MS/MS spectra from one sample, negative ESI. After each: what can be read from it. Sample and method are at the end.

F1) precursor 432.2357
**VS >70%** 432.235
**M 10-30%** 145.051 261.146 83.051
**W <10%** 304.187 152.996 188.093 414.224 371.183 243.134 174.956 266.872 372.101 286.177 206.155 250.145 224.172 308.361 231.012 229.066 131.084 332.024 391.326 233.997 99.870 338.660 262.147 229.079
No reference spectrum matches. No formula scored well. Precursor loses H2O to 414.224. Fragments with one fitting formula: 83.051 C5H7O-. CE 30.

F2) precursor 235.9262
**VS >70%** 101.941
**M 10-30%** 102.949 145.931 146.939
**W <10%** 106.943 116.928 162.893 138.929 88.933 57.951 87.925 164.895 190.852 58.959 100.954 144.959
Reads as inorganic or metal-containing ion. CE 30.

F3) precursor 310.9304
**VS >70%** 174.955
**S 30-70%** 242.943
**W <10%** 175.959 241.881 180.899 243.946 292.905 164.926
Reads as inorganic or metal-containing ion. CE 10.

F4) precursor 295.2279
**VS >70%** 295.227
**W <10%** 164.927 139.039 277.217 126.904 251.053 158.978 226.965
Ion formula C18H31O3-; adduct and structure open. CE 10.

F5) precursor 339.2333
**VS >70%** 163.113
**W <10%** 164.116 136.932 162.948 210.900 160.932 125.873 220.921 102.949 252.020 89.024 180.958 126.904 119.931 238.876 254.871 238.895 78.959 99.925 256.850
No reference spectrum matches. Ranked ion formulas (unconfirmed): C23H31O2- (score 0.16, explains 29%). Fragments with one fitting formula: 163.113 C11H15O-. CE 50.

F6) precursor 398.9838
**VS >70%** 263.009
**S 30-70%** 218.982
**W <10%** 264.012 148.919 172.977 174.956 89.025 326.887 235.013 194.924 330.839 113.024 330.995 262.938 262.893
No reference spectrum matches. Ranked ion formulas (unconfirmed): C9H12N4O8PS2- (score 0.50, explains 80%). CE 25.

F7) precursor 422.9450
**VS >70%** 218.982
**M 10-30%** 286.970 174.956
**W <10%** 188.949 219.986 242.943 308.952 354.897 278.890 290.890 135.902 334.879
Reads as inorganic or metal-containing ion. CE 20.

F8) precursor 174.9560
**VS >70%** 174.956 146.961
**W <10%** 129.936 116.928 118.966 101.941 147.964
Reads as inorganic or metal-containing ion. CE 10.

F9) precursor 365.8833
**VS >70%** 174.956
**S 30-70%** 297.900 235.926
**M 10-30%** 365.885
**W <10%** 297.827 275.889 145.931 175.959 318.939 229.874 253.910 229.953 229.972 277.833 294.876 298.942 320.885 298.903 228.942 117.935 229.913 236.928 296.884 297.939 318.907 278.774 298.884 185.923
Reads as inorganic or metal-containing ion. CE 10.

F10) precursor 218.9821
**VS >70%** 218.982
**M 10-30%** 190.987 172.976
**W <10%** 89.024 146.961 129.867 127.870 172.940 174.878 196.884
Reads as inorganic or metal-containing ion. CE 10.

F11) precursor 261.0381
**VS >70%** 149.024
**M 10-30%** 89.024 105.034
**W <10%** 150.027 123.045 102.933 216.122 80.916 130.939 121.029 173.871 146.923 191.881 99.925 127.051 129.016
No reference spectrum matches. Ranked ion formulas (unconfirmed): C11H8F3O4- (score 0.34, explains 59%). Fragments with one fitting formula: 123.045 C7H7O2-, 89.024 C3H5O3-. CE 25.

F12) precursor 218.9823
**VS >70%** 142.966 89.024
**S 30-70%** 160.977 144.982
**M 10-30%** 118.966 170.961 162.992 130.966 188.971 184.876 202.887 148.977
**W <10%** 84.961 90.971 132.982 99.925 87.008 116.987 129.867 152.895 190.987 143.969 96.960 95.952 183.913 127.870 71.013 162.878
Reads as inorganic or metal-containing ion. CE 50.

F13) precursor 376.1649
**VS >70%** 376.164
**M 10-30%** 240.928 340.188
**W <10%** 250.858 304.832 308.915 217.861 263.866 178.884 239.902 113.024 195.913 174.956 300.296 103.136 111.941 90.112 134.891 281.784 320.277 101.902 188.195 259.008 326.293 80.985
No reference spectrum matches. No formula scored well. Precursor loses HCl to 340.188. Fragments with one fitting formula: 113.024 C5H5O3-. CE 20.

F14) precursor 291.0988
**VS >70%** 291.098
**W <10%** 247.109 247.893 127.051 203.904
C14H15N2O5-; most likely C14H16N2O5 as [M-H]-. No structure assigned. CE 10.
Annotated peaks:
291.098: C14H15N2O5- precursor
247.109: C13H15N2O3- loss of CO2
127.051: C5H7N2O2-

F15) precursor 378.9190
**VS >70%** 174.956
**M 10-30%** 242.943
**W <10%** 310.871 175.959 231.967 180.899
Reads as inorganic or metal-containing ion. CE 20.

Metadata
Source given for the study: Homo sapiens
Study: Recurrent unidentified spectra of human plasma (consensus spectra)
